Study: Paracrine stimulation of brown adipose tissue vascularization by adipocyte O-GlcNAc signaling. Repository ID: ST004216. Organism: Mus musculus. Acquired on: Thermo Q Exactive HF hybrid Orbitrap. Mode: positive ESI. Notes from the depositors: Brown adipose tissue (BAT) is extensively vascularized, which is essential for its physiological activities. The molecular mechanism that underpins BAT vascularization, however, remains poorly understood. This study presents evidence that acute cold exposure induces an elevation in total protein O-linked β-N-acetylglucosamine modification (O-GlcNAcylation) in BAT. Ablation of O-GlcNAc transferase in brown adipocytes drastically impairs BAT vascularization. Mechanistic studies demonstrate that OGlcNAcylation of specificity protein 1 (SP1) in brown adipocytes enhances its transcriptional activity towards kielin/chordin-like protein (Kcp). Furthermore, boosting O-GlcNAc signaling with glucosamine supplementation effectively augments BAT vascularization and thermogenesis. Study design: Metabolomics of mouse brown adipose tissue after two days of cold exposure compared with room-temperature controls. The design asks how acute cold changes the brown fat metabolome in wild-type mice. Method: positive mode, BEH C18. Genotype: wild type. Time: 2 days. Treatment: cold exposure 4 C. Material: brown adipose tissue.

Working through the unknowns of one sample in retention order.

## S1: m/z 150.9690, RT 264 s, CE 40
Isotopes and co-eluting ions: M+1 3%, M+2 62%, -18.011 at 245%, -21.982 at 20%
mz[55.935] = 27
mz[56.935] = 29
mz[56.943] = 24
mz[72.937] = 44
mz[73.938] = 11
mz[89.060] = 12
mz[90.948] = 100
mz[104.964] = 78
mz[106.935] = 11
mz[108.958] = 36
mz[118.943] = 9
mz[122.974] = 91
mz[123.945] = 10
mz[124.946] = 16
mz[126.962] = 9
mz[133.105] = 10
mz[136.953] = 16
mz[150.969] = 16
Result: Reads as inorganic or metal-containing ion. Estimated probability 0.80.

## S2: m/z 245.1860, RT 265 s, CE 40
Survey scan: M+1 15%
mz[79.054] = 3
mz[86.097] = 100 C5H12N+
mz[97.076] = 12 C5H9N2+
mz[103.054] = 7 C8H7+
mz[107.049] = 4
mz[131.049] = 3
mz[132.102] = 4
mz[199.181] = 2
mz[245.186] = 11 C12H25N2O3+ precursor
Result: [M+H]+ of C12H24N2O3; a weak lead is Leucylleucine, CC(C)CC(N)C(=O)NC(CC(C)C)C(=O)O or something close to it. Class: Carboxylic acids and derivatives. Estimated probability 0.61.
Ranked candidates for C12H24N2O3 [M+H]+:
- Leucylleucine, CC(C)CC(N)C(=O)NC(CC(C)C)C(=O)O, p=61%
- H-Leu-Ile-OH, CCC(C)C(NC(=O)C(N)CC(C)C)C(=O)O, p=10%
- something else, p=29%

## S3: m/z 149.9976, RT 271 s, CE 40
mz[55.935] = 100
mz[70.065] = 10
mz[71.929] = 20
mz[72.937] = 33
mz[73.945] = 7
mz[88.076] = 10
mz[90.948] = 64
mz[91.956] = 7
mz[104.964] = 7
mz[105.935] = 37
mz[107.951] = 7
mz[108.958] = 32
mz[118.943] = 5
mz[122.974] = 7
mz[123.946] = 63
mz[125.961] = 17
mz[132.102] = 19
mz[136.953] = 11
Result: Reads as inorganic or metal-containing ion. Estimated probability 0.80. The spectrum may be mixed.

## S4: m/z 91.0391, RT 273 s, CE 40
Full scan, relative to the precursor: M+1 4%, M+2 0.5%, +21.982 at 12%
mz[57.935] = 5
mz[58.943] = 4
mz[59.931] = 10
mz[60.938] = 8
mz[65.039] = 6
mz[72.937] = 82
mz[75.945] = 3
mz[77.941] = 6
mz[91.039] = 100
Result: Likely formula C3H6O3 ([M+H]+, ion C3H7O3+).

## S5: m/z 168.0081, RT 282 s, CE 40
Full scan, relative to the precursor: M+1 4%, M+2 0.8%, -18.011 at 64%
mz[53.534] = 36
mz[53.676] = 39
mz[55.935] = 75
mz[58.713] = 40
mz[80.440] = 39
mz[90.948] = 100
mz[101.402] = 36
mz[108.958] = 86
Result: Likely iron adduct ion: FeC3H12O4+. Estimated probability 0.93.

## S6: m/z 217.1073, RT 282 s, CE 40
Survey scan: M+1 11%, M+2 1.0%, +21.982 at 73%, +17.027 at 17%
mz[55.055] = 17 C4H7+
mz[67.054] = 2
mz[83.049] = 37 C5H7O+
mz[87.044] = 2
mz[89.023] = 3
mz[89.060] = 9 C4H9O2+
mz[99.044] = 3
mz[101.060] = 19 C5H9O2+
mz[111.044] = 63 C6H7O2+
mz[113.060] = 7 C6H9O2+
mz[127.075] = 8 C7H11O2+ (C3H6O3 lost)
mz[129.055] = 26 C6H9O3+ (C4H8O2 lost)
mz[147.065] = 2
mz[155.070] = 100 C8H11O3+ (C2H6O2 lost)
mz[173.081] = 84 C8H13O4+ (C2H4O lost)
mz[199.096] = 8 C10H15O4+ (H2O lost)
mz[202.964] = 3
mz[217.107] = 84 C10H17O5+ precursor
Result: [M+H]+ of C10H16O5; best candidate, uncertain: Lactone G (AA-DEG), O=C1CCCCC(=O)OCCOCCO1. Estimated probability 0.62.
Ranked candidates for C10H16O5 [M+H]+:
- Lactone G (AA-DEG), O=C1CCCCC(=O)OCCOCCO1, p=62%
- something else, p=38%

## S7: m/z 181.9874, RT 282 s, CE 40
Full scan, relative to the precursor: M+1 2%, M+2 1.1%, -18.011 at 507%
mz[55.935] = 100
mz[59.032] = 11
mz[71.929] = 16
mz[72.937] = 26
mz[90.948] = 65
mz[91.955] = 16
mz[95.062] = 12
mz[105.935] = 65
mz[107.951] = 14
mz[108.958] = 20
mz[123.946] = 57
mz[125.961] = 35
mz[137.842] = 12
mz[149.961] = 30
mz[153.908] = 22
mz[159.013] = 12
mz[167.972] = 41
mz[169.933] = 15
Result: Reads as inorganic or metal-containing ion. Estimated probability 0.80.

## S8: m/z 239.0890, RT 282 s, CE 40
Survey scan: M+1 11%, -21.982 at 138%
mz[89.060] = 4 C4H9O2+
mz[107.049] = 1 C7H7O+
mz[133.086] = 1 C6H13O3+
mz[134.906] = 1
mz[178.219] = 1
mz[218.169] = 1
mz[239.089] = 100 C10H16NaO5+ precursor
Result: [M+Na]+ of C10H16O5; best candidate, uncertain: Lactone G (AA-DEG), O=C1CCCCC(=O)OCCOCCO1. This ion alone may not settle the call. Estimated probability 0.58.

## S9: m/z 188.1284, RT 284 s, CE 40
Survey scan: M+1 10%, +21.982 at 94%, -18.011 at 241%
mz[55.018] = 3
mz[55.055] = 13 C4H7+
mz[67.054] = 7 C5H7+
mz[79.054] = 13 C6H7+
mz[83.086] = 20 C6H11+
mz[93.070] = 5 C7H9+ (C2H9NO3 lost)
mz[97.101] = 31 C7H13+ (C2H5NO3 lost)
mz[100.112] = 5 C6H14N+ (C3H4O3 lost)
mz[107.086] = 31 C8H11+ (CH7NO3 lost)
mz[124.112] = 15 C8H14N+ (CH2O2 + H2O lost)
mz[125.096] = 30 C8H13O+ (CH5NO2 lost)
mz[135.081] = 22 C9H11O+ (2 H2O + NH3 lost)
mz[142.123] = 26 C8H16NO+ (CH2O2 lost)
mz[153.091] = 20 C9H13O2+ (H2O + NH3 lost)
mz[160.134] = 3
mz[165.993] = 5
mz[170.118] = 100 C9H16NO2+ (H2O lost)
mz[188.129] = 6 C9H18NO3+ precursor
Result: [M+H]+ of C9H17NO3; best candidate, uncertain: 9-amino-9-oxononanoic acid, NC(=O)CCCCCCCC(=O)O. Class: Fatty Acyls. Estimated probability 0.52.
Ranked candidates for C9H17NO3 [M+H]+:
- 9-amino-9-oxononanoic acid, NC(=O)CCCCCCCC(=O)O, p=52%
- 8-amino-7-oxononanoic acid, CC(N)C(=O)CCCCCC(=O)O, p=7%
- 8-amino-2-methyl-8-oxooctanoic acid, CC(CCCCCC(N)=O)C(=O)O, p=5%
- something else, p=36%

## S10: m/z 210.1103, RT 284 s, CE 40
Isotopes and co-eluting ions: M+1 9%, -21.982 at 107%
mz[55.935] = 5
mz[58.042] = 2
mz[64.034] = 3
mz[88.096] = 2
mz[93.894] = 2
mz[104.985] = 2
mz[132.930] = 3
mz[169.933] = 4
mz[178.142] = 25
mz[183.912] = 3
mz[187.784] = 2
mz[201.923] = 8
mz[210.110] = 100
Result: Composition C9H17NNaO3+; not identified further. This ion alone may not settle the call.

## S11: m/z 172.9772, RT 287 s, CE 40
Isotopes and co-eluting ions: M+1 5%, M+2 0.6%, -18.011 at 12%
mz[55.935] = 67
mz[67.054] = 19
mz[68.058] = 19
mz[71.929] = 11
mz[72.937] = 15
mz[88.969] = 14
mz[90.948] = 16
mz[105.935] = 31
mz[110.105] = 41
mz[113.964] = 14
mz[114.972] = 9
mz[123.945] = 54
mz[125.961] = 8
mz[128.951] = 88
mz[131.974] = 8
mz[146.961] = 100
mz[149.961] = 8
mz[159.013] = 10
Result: Reads as inorganic or metal-containing ion. Estimated probability 0.80.

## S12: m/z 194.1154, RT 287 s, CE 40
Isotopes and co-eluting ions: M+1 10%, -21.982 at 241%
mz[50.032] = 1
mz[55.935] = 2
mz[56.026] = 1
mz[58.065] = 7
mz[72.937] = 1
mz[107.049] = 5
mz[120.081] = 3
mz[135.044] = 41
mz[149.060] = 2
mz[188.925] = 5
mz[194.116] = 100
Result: No confident match or formula.

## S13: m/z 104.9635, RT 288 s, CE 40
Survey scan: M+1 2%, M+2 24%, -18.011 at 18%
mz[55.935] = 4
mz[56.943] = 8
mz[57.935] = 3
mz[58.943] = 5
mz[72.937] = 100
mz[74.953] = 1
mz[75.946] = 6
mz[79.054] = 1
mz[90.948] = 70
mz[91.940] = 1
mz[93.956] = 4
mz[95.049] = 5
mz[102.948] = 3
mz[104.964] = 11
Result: Reads as inorganic or metal-containing ion. Estimated probability 0.80.

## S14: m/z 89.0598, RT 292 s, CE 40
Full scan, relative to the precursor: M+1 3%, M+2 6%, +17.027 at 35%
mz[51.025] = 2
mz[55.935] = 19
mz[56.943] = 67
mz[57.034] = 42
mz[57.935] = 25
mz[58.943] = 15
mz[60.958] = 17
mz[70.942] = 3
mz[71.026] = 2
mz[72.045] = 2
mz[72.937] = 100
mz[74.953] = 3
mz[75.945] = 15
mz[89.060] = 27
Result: Reads as inorganic or metal-containing ion. Estimated probability 0.80.

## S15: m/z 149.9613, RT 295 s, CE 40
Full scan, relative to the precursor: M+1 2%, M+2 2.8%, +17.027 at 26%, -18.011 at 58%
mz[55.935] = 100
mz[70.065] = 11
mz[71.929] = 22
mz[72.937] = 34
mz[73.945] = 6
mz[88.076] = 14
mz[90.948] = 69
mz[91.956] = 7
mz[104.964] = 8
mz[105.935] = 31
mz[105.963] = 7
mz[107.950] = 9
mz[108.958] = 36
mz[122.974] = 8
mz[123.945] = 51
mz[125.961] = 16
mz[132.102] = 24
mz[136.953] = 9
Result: Reads as inorganic or metal-containing ion. Estimated probability 0.80.

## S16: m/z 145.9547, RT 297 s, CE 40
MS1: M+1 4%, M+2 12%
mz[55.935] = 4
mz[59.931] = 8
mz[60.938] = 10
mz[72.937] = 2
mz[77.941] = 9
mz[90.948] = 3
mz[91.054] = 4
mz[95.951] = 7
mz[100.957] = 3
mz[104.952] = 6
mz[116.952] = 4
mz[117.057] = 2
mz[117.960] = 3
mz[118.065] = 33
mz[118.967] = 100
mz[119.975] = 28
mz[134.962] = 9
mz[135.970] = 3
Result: Reads as inorganic or metal-containing ion. Estimated probability 0.80.

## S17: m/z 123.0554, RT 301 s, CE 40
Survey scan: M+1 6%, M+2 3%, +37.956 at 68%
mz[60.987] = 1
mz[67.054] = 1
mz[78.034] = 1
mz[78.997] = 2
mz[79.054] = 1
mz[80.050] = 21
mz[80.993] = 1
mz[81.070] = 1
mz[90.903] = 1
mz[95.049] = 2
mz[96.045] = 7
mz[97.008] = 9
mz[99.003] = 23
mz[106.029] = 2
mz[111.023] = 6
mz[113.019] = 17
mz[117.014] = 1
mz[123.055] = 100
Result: [M+H]+ of C6H6N2O, probably Nicotinamide, NC(=O)c1cccnc1.

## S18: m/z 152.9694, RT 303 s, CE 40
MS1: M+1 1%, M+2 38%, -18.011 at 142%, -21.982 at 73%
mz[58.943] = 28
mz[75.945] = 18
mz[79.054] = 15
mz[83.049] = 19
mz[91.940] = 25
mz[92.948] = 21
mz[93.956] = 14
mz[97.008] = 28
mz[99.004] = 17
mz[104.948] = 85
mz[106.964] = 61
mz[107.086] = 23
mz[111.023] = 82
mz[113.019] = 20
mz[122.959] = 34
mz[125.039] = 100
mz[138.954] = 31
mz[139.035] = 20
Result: Losses from the precursor: CH2O to 122.959, CH2O2 to 106.964, C2H4O2 to 92.948.

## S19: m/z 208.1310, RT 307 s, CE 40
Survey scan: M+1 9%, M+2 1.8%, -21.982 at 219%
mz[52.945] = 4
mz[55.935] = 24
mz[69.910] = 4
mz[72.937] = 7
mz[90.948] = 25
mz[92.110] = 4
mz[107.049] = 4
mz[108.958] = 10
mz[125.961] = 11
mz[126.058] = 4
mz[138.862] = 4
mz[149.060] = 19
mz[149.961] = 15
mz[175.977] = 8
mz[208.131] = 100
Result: Composition C10H19NNaO2+; not identified further. This ion alone may not settle the call.

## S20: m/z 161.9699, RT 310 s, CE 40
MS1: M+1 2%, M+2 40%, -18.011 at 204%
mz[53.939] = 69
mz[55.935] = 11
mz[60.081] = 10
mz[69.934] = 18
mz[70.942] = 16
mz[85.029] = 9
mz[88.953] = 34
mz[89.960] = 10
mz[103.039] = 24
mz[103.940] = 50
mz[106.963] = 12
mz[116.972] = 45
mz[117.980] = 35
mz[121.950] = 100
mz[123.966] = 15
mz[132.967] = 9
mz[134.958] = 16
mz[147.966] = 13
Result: Reads as inorganic or metal-containing ion. Estimated probability 0.80.

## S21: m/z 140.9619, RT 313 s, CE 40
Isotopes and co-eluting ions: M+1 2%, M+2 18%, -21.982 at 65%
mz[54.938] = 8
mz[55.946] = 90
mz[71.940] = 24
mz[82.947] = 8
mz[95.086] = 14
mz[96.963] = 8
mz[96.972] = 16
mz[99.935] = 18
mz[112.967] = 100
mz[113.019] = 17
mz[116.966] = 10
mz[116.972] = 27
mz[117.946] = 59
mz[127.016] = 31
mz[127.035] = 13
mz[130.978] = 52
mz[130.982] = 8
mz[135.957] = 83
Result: Reads as inorganic or metal-containing ion. Estimated probability 0.80.

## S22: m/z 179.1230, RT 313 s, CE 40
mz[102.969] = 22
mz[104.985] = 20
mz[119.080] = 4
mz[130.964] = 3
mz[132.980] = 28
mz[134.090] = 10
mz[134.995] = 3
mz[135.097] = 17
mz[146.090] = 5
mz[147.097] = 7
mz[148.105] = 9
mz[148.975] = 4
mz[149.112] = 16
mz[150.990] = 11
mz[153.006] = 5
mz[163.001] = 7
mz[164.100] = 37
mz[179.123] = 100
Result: Losses from the precursor: CH2O to 149.112. The spectrum may be mixed.

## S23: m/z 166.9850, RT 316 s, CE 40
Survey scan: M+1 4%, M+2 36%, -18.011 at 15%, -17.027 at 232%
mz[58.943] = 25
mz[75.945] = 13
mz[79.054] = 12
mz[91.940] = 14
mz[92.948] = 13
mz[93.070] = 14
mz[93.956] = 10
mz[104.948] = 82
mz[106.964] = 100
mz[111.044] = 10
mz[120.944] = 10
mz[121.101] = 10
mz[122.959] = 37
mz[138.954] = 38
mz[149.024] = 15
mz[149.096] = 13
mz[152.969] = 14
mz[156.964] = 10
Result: Reads as inorganic or metal-containing ion. Estimated probability 0.80.

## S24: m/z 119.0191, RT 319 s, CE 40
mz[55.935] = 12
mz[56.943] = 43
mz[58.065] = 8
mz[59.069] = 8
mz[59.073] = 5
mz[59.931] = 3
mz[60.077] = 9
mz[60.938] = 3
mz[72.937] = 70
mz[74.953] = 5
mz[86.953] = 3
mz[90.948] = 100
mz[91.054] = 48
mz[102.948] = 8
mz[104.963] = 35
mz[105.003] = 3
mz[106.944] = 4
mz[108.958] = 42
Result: Reads as inorganic or metal-containing ion. Estimated probability 0.80. The spectrum may be mixed.

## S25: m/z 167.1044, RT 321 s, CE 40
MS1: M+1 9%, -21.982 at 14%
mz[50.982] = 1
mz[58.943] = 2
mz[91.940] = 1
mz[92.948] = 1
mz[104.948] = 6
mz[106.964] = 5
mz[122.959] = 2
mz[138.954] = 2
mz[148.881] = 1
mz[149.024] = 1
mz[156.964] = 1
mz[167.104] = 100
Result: Reads as inorganic or metal-containing ion. Estimated probability 0.80.
